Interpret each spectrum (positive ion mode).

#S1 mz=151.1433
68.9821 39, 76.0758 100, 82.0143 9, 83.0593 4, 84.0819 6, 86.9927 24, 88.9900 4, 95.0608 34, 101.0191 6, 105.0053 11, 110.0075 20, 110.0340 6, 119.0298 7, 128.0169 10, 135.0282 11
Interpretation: Best ion formula, uncertain: C6H19N2O2+. Much of the strong signal is not assigned to this ion. tR 17 s.

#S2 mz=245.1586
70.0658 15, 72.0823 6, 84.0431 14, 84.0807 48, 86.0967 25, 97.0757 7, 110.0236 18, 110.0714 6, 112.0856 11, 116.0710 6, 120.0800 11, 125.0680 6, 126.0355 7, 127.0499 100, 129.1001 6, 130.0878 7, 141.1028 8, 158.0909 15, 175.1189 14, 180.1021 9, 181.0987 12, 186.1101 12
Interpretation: Best ion formula, uncertain: C10H21N4O3+. The call may need more than this one scan. tR 36 s.
Peak assignments: 181.0987 = C9H13N2O2+ loss of CH8N2O | 175.1189 = C6H15N4O2+ loss of C4H6O | 158.0909 = C6H12N3O2+ loss of C4H9NO | 141.1028 = C7H13N2O+ | 130.0878 = C6H12NO2+ | 127.0499 = C5H7N2O2+ | 120.0800 = C8H10N+ | 116.0710 = C5H10NO2+ | 112.0856 = C5H10N3+ | 110.0714 = C5H8N3+ | 110.0236 = C5H4NO2+ | 97.0757 = C5H9N2+ | 86.0967 = C5H12N+ | 84.0807 = C5H10N+ | 72.0823 = C4H10N+ | 70.0658 = C4H8N+

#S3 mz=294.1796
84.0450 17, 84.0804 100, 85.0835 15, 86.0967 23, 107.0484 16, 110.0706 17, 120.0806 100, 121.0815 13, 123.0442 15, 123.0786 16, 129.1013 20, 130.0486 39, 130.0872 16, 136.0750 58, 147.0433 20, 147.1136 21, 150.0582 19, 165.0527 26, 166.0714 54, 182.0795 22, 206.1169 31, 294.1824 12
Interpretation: C15H24N3O3+; most likely C15H23N3O3 as [M+H]+. No structure assigned. Class: Carboxylic acids and derivatives. tR 36 s.
Peak assignments: 294.1824 = precursor | 206.1169 = C12H16NO2+ loss of C3H8N2O | 182.0795 = C9H12NO3+ | 147.1136 = C6H15N2O2+ | 147.0433 = C9H7O2+ | 136.0750 = C8H10NO+ | 130.0872 = C6H12NO2+ | 130.0486 = C5H8NO3+ | 129.1013 = C6H13N2O+ | 123.0442 = C7H7O2+ | 120.0806 = C8H10N+ | 110.0706 = C5H8N3+ | 107.0484 = C7H7O+ | 86.0967 = C5H12N+ | 84.0804 = C5H10N+ | 84.0450 = C4H6NO+
Chance of each structure for C15H23N3O3 [M+H]+: 0.24 Lysylphenylalanine, NCCCCC(N)C(=O)NC(Cc1ccccc1)C(=O)O | 0.19 phenylalanyllysine, NCCCCC(NC(=O)C(N)Cc1ccccc1)C(=O)O | 0.57 other

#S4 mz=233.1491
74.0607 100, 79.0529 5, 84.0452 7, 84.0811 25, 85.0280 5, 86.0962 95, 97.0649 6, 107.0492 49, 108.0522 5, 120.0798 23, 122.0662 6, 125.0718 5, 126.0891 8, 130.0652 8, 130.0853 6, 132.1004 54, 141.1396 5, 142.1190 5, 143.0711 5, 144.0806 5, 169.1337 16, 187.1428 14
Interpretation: [M+H]+ of C10H20N2O4; a weak lead is Threonylleucine, CC(C)CC(NC(=O)C(N)C(C)O)C(=O)O or something close to it. Class: Carboxylic acids and derivatives. tR 51 s.
Peak assignments: 187.1428 = C9H19N2O2+ loss of CH2O2 | 169.1337 = C9H17N2O+ loss of CH2O2 + H2O | 144.0806 = C10H10N+ loss of H11NO4 | 143.0711 = C7H11O3+ loss of C3H10N2O | 141.1396 = C8H17N2+ loss of C2H4O4 | 132.1004 = C6H14NO2+ | 130.0853 = C6H12NO2+ | 130.0652 = C9H8N+ | 125.0718 = C6H9N2O+ | 120.0798 = C8H10N+ | 107.0492 = C7H7O+ | 97.0649 = C6H9O+ | 86.0962 = C5H12N+ | 85.0280 = C4H5O2+ | 84.0811 = C5H10N+ | 84.0452 = C4H6NO+ | 79.0529 = C6H7+ | 74.0607 = C3H8NO+
Chance of each structure for C10H20N2O4 [M+H]+: 0.49 Threonylleucine, CC(C)CC(NC(=O)C(N)C(C)O)C(=O)O | 0.07 Thr-Ile, CCC(C)C(NC(=O)C(N)C(C)O)C(=O)O | 0.44 other

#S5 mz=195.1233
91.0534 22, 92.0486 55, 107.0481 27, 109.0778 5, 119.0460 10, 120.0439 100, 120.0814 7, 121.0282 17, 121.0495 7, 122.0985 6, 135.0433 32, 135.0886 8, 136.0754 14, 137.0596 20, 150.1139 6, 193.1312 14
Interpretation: Candidate ion formulas, none certain: C9H15N4O+ 0.47. tR 57 s.

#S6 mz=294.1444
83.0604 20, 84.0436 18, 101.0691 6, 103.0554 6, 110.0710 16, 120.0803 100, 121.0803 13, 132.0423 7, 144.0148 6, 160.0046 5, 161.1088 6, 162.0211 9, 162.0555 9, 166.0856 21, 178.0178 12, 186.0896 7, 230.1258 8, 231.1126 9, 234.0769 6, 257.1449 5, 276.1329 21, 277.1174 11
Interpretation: Likely Gln-Phe, NC(=O)CCC(N)C(=O)NC(Cc1ccccc1)C(=O)O or a close isomer (C14H19N3O4, [M+H]+). Class: Carboxylic acids and derivatives. tR 77 s.
Peak assignments: 277.1174 = C14H17N2O4+ loss of NH3 | 276.1329 = C14H18N3O3+ loss of H2O | 234.0769 = C12H12NO4+ loss of C2H8N2 | 231.1126 = C13H15N2O2+ loss of CH5NO2 | 186.0896 = C12H12NO+ | 166.0856 = C9H12NO2+ | 162.0555 = C9H8NO2+ | 120.0803 = C8H10N+ | 110.0710 = C5H8N3+ | 103.0554 = C8H7+ | 101.0691 = C4H9N2O+ | 84.0436 = C4H6NO+ | 83.0604 = C4H7N2+
Chance of each structure for C14H19N3O4 [M+H]+: 0.72 Gln-Phe, NC(=O)CCC(N)C(=O)NC(Cc1ccccc1)C(=O)O | 0.28 other

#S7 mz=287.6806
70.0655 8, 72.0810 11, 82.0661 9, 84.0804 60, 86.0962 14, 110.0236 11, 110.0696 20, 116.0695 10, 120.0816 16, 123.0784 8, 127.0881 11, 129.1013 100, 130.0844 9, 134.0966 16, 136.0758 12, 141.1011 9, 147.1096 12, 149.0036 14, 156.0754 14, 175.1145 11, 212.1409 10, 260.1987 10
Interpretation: Fragments with one fitting formula: 86.0962 C5H12N+, 84.0804 C5H10N+, 82.0661 C5H8N+, 72.0810 C4H10N+, 70.0655 C4H8N+. tR 152 s.

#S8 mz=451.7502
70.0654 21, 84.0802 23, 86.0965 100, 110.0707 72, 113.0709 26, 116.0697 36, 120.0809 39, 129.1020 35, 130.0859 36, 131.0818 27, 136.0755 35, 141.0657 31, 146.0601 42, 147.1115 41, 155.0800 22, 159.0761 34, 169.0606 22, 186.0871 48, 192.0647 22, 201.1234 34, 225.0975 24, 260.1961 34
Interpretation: Fragments with one fitting formula: 120.0809 C8H10N+, 116.0697 C5H10NO2+, 86.0965 C5H12N+, 84.0802 C5H10N+, 70.0654 C4H8N+. tR 168 s.

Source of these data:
Sample origin: Mus musculus
Instrument: maXis
Preparation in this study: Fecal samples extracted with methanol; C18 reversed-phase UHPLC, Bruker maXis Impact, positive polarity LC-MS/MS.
Sample: extract: methanol; material: feces; method: C18 RP-UHPLC, positive mode, maXis Impact
Dataset: SEED Mouse Fecal
Accession: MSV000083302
